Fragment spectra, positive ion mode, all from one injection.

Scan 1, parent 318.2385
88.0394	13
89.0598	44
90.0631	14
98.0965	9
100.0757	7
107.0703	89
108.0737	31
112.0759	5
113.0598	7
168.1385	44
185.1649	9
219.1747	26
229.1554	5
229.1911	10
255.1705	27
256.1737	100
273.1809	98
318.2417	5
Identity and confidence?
Neutral losses: C2H7N to 273.1809. Fragments with one fitting formula: 168.1385 C10H18NO+, 113.0598 C6H9O2+, 112.0759 C6H10NO+, 107.0703 C4H11O3+, 100.0757 C5H10NO+, 98.0965 C6H12N+, 89.0598 C4H9O2+, 88.0394 C3H6NO2+. Formula: undetermined. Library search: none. It comes off at 198 s.

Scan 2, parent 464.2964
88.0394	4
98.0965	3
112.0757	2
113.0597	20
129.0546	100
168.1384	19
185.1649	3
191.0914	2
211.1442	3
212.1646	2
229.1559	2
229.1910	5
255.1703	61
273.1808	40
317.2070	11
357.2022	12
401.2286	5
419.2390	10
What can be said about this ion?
Fragments with one fitting formula: 113.0597 C6H9O2+. Formula candidates: C21H42N3O8+ 0.13. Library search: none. It comes off at 201 s.

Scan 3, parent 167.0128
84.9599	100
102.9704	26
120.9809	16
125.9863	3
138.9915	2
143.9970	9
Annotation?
Reads as inorganic or metal-containing ion. It comes off at 203 s.

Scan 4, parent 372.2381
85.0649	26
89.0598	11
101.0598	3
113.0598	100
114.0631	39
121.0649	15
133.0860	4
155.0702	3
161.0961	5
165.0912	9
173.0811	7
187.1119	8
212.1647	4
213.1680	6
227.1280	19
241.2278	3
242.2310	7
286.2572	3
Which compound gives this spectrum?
C19H34NO6+; most likely C19H30O6 as [M+NH4]+. No structure assigned. It comes off at 203 s.
Assigned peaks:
227.1280 C12H19O4+
212.1647 C12H22NO2+
187.1119 C13H15O+
173.0811 C8H13O4+
165.0912 C10H13O2+
161.0961 C11H13O+
133.0860 C6H13O3+
121.0649 C8H9O+
113.0598 C6H9O2+
89.0598 C4H9O2+
85.0649 C5H9O+

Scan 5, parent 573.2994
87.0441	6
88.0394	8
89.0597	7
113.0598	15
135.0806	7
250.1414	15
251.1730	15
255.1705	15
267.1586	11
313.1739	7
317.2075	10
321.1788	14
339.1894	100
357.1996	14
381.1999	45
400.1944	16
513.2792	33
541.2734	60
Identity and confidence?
Neutral losses: CH4O to 541.2734, C2H4O2 to 513.2792. Fragments with one fitting formula: 135.0806 C9H11O+, 113.0598 C6H9O2+, 89.0597 C4H9O2+, 88.0394 C3H6NO2+, 87.0441 C4H7O2+. Formula: undetermined. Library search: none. It comes off at 203 s.

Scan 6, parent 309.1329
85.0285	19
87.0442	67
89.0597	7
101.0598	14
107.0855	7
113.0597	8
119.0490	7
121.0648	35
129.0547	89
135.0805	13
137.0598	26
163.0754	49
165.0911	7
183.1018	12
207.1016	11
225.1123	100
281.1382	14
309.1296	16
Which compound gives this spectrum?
Neutral losses: CO to 281.1382, C6H10O4 to 163.0754. Formula candidates: C16H21O6+ 0.87. If right, neutral C16H20O6, [M+H]+. If C16H21O6+: fragments: 281.1382 C15H21O5+, 225.1123 C12H17O4+, 207.1016 C12H15O3+, 183.1018 C10H15O3+, 165.0911 C10H13O2+, 163.0754 C10H11O2+, 137.0598 C8H9O2+, 135.0805 C9H11O+, 129.0547 C6H9O3+, 121.0648 C8H9O+, 119.0490 C8H7O+, 113.0597 C6H9O2+, 107.0855 C8H11+, 101.0598 C5H9O2+, 89.0597 C4H9O2+, 87.0442 C4H7O2+, 85.0285 C4H5O2+. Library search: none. It comes off at 205 s.

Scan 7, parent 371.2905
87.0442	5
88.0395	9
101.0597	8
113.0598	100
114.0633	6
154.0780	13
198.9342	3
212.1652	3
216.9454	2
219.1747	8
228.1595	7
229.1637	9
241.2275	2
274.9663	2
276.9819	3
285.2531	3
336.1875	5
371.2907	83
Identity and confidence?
Ion formula probably C20H39N2O4+. It comes off at 206 s.
Assigned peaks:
371.2907 C20H39N2O4+ precursor
228.1595 C12H22NO3+
154.0780 C12H10+•
113.0598 C6H9O2+
101.0597 C5H9O2+
88.0395 C3H6NO2+
87.0442 C4H7O2+

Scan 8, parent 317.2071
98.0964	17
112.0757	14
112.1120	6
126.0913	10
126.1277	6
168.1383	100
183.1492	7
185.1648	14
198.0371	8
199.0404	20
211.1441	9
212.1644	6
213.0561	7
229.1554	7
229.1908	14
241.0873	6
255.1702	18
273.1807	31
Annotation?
C15H29N2O5+; most likely C15H28N2O5 as [M+H]+. No structure assigned. Class: Carboxylic acids and derivatives. It comes off at 207 s.
Assigned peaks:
273.1807 C13H25N2O4+ (loss of C2H4O)
255.1702 C13H23N2O3+ (loss of C2H6O2)
229.1908 C12H25N2O2+ (loss of C3H4O3)
229.1554 C11H21N2O3+ (loss of C4H8O2)
212.1644 C12H22NO2+
211.1441 C11H19N2O2+
185.1648 C10H21N2O+
183.1492 C10H19N2O+
168.1383 C10H18NO+
126.1277 C8H16N+
126.0913 C7H12NO+
112.1120 C7H14N+
112.0757 C6H10NO+
98.0964 C6H12N+

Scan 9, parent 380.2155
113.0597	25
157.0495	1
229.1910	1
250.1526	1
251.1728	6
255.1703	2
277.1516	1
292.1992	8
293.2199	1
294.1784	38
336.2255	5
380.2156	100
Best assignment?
Ion formula probably C17H31N3NaO5+. It comes off at 209 s.
Assigned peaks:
380.2156 C17H31N3NaO5+ precursor
336.2255 C16H31N3NaO3+ (loss of CO2)
294.1784 C13H25N3NaO3+ (loss of C4H6O2)
292.1992 C14H27N3NaO2+ (loss of C3H4O3)
255.1703 C13H23N2O3+
251.1728 C12H24N2NaO2+
113.0597 C6H9O2+

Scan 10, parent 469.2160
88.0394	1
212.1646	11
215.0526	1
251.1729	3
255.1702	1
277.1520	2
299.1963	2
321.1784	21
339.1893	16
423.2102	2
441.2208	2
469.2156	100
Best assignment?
C20H34N2NaO9+; most likely C20H34N2O9 as [M+Na]+. No structure assigned. Class: Carboxylic acids and derivatives. It comes off at 211 s.
Assigned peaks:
469.2156 C20H34N2NaO9+ precursor
441.2208 C19H34N2NaO8+ (loss of CO)
423.2102 C19H32N2NaO7+ (loss of CH2O2)
339.1893 C15H28N2NaO5+
321.1784 C15H26N2NaO4+
299.1963 C15H27N2O4+
277.1520 C13H22N2NaO3+
251.1729 C12H24N2NaO2+
212.1646 C12H22NO2+
88.0394 C3H6NO2+

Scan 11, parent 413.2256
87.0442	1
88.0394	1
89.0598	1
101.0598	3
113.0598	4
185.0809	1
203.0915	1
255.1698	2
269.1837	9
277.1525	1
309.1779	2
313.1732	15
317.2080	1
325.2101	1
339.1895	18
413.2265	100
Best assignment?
Ion formula probably C18H34N2NaO7+. It comes off at 211 s.
Assigned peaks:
413.2265 C18H34N2NaO7+ precursor
339.1895 C15H28N2NaO5+ (loss of C3H6O2)
325.2101 C15H30N2NaO4+ (loss of C3H4O3)
313.1732 C13H26N2NaO5+
309.1779 C14H26N2NaO4+
277.1525 C13H22N2NaO3+
269.1837 C12H26N2NaO3+
255.1698 C13H23N2O3+
185.0809 C9H13O4+
113.0598 C6H9O2+
101.0598 C5H9O2+
88.0394 C3H6NO2+

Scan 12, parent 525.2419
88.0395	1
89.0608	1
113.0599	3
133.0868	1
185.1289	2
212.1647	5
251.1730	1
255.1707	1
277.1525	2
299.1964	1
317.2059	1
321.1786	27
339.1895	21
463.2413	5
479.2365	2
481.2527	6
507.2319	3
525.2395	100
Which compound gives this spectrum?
Neutral losses: H2O to 507.2319, CO2 to 481.2527. Fragments with one fitting formula: 113.0599 C6H9O2+, 88.0395 C3H6NO2+. Formula candidates: C23H38N2NaO10+ 0.25. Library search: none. It comes off at 211 s.

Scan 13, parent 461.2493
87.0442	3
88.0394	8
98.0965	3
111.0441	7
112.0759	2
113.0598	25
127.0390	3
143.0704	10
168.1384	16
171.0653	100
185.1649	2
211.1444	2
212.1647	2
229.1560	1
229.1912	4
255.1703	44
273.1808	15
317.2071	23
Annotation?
Ion formula probably C21H37N2O9+. It comes off at 214 s.
Assigned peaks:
317.2071 C15H29N2O5+
273.1808 C13H25N2O4+
255.1703 C13H23N2O3+
171.0653 C8H11O4+
168.1384 C10H18NO+
143.0704 C7H11O3+
113.0598 C6H9O2+
111.0441 C6H7O2+
88.0394 C3H6NO2+

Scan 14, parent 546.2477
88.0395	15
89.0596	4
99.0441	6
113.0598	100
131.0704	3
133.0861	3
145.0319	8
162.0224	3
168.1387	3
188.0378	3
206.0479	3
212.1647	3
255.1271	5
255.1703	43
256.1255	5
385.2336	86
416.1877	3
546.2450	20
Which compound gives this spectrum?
Fragments with one fitting formula: 113.0598 C6H9O2+, 99.0441 C5H7O2+, 88.0395 C3H6NO2+. Formula candidates: C24H40N3O9S+ 0.11. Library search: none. It comes off at 214 s.

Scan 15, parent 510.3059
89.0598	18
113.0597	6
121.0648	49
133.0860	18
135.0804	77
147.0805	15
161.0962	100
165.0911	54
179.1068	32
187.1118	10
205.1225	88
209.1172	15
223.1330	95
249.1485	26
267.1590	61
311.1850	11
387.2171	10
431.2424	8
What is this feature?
Tentatively CC(C)(c1ccc(OCCOCCOCCO)cc1)c1ccc(OCCOCCOCCO)cc1 or a related isomer (C27H40O8, [M+NH4]+). It comes off at 214 s.
Assigned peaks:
431.2424 C25H35O6+ (loss of C2H9NO2)
311.1850 C17H27O5+
267.1590 C15H23O4+
249.1485 C15H21O3+
223.1330 C13H19O3+
209.1172 C12H17O3+
205.1225 C13H17O2+
187.1118 C13H15O+
179.1068 C11H15O2+
165.0911 C10H13O2+
161.0962 C11H13O+
147.0805 C10H11O+
135.0804 C9H11O+
121.0648 C8H9O+
113.0597 C6H9O2+
Possible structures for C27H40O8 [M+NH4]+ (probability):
CC(C)(c1ccc(OCCOCCOCCO)cc1)c1ccc(OCCOCCOCCO)cc1: 0.36
other: 0.64

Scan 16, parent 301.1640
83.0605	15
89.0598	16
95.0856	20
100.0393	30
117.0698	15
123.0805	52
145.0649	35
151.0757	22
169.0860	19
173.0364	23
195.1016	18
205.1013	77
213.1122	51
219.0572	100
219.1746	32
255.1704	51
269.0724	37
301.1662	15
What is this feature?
Ion formula probably C15H25O6+. The call may need more than this one scan. It comes off at 217 s.

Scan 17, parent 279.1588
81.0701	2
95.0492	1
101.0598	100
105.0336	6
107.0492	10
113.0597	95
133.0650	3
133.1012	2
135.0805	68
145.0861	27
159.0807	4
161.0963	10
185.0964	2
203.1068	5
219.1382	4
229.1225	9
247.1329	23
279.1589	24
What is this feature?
Ion formula probably C16H23O4+. It comes off at 218 s.
Assigned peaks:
279.1589 C16H23O4+ precursor
247.1329 C15H19O3+ (loss of CH4O)
229.1225 C15H17O2+ (loss of CH6O2)
219.1382 C14H19O2+ (loss of C2H4O2)
203.1068 C13H15O2+ (loss of C3H8O2)
161.0963 C11H13O+
145.0861 C7H13O3+
135.0805 C9H11O+
113.0597 C6H9O2+
107.0492 C7H7O+
105.0336 C7H5O+
101.0598 C5H9O2+

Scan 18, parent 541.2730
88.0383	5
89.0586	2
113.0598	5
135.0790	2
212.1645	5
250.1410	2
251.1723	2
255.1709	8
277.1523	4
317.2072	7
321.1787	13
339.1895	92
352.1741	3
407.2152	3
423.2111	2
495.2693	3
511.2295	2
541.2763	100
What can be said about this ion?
C24H42N2NaO10+; most likely C24H42N2O10 as [M+Na]+. No structure assigned. Another ion of the same compound would help confirm this. It comes off at 219 s.
Assigned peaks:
541.2763 C24H42N2NaO10+ precursor
339.1895 C15H28N2NaO5+
321.1787 C15H26N2NaO4+
317.2072 C15H29N2O5+
277.1523 C13H22N2NaO3+
212.1645 C12H22NO2+
113.0598 C6H9O2+

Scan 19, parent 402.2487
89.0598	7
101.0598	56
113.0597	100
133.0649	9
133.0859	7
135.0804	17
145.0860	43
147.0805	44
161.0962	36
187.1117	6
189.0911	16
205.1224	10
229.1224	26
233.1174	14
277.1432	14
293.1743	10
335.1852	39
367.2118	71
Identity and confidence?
Neutral losses: H2O + NH3 to 367.2118. Formula candidates: C20H36NO7+ 0.52. If right, neutral C20H32O7, [M+NH4]+. If C20H36NO7+: assigned ions: 367.2118 C20H31O6+, 335.1852 C19H27O5+, 293.1743 C17H25O4+, 205.1224 C13H17O2+, 189.0911 C12H13O2+, 187.1117 C13H15O+, 161.0962 C11H13O+, 147.0805 C10H11O+, 145.0860 C7H13O3+, 135.0804 C9H11O+, 133.0859 C6H13O3+, 133.0649 C9H9O+, 113.0597 C6H9O2+, 101.0598 C5H9O2+, 89.0598 C4H9O2+. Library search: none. It comes off at 219 s.

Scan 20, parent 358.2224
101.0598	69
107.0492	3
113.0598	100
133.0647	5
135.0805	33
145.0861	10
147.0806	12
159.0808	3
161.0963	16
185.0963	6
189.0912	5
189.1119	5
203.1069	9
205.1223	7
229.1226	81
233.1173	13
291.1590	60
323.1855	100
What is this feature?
Ion formula probably C18H32NO6+. It comes off at 219 s.
Assigned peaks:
323.1855 C18H27O5+ (loss of H2O + NH3)
291.1590 C17H23O4+ (loss of CH9NO2)
229.1226 C15H17O2+
189.1119 C9H17O4+
189.0912 C12H13O2+
185.0963 C13H13O+
161.0963 C11H13O+
147.0806 C10H11O+
145.0861 C7H13O3+
135.0805 C9H11O+
133.0647 C9H9O+
113.0598 C6H9O2+
101.0598 C5H9O2+

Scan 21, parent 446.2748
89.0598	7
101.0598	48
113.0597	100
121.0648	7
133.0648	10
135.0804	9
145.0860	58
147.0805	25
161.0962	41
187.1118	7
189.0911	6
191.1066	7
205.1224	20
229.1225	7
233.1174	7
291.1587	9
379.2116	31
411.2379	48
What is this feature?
Ion formula probably C22H40NO8+. It comes off at 220 s.
Assigned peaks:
411.2379 C22H35O7+ (loss of H2O + NH3)
379.2116 C21H31O6+ (loss of CH9NO2)
233.1174 C14H17O3+
229.1225 C15H17O2+
205.1224 C13H17O2+
191.1066 C12H15O2+
189.0911 C12H13O2+
187.1118 C13H15O+
161.0962 C11H13O+
147.0805 C10H11O+
145.0860 C7H13O3+
135.0804 C9H11O+
133.0648 C9H9O+
121.0648 C8H9O+
113.0597 C6H9O2+
101.0598 C5H9O2+
89.0598 C4H9O2+

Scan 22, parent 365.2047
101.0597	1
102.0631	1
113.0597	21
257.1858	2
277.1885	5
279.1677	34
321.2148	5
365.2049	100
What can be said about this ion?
Neutral losses: CO2 to 321.2148. Fragments with one fitting formula: 113.0597 C6H9O2+. Formula: undetermined. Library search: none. It comes off at 221 s.

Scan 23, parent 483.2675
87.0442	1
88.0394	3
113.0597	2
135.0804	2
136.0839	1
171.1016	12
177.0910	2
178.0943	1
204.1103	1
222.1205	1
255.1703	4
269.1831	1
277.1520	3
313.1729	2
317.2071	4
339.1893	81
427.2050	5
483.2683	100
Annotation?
C22H40N2NaO8+; most likely C22H40N2O8 as [M+Na]+. No structure assigned. Class: Carboxylic acids and derivatives. It comes off at 221 s.
Assigned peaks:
483.2683 C22H40N2NaO8+ precursor
427.2050 C18H32N2NaO8+ (loss of C4H8)
339.1893 C15H28N2NaO5+
317.2071 C15H29N2O5+
255.1703 C13H23N2O3+
171.1016 C9H15O3+

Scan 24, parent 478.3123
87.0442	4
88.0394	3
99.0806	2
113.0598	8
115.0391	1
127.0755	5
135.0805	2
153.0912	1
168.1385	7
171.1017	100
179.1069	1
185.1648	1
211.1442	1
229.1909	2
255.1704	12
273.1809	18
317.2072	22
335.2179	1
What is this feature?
C22H44N3O8+; most likely C22H40N2O8 as [M+NH4]+. No structure assigned. Another ion of the same compound would help confirm this. It comes off at 221 s.
Assigned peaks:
317.2072 C15H29N2O5+
273.1809 C13H25N2O4+
255.1704 C13H23N2O3+
171.1017 C9H15O3+
168.1385 C10H18NO+
127.0755 C7H11O2+
113.0598 C6H9O2+

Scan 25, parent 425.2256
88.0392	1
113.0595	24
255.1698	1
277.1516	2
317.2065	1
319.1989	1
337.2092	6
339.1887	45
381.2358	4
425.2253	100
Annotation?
C19H34N2NaO7+; most likely C19H34N2O7 as [M+Na]+. No structure assigned. Class: Carboxylic acids and derivatives. It comes off at 222 s.
Assigned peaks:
425.2253 C19H34N2NaO7+ precursor
381.2358 C18H34N2NaO5+ (loss of CO2)
339.1887 C15H28N2NaO5+ (loss of C4H6O2)
337.2092 C16H30N2NaO4+ (loss of C3H4O3)
277.1516 C13H22N2NaO3+
113.0595 C6H9O2+
Possible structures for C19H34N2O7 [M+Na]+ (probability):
C=C(C)C(=O)OCCOC(=O)NCC(C)(C)CC(C)CCNC(=O)OCCO: 0.11
C=C(C)C(=O)OCCOC(=O)NCCC(C)CC(C)(C)CNC(=O)OCCO: 0.09
C=C(C)C(=O)OCCOC(=O)NCC(C)CC(C)(C)CCNC(=O)OCCO (in silico): 0.07
C=C(C)C(=O)OCCOC(=O)NCCC(C)(C)CC(C)CNC(=O)OCCO (in silico): 0.06
other: 0.67

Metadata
Source: Homo sapiens
MS platform: Q Exactive
Preparation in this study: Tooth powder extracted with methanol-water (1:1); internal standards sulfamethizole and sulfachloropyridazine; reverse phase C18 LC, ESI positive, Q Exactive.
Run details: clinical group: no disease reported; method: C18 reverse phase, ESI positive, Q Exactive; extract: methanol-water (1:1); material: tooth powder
Project: phase2 1000 teeth
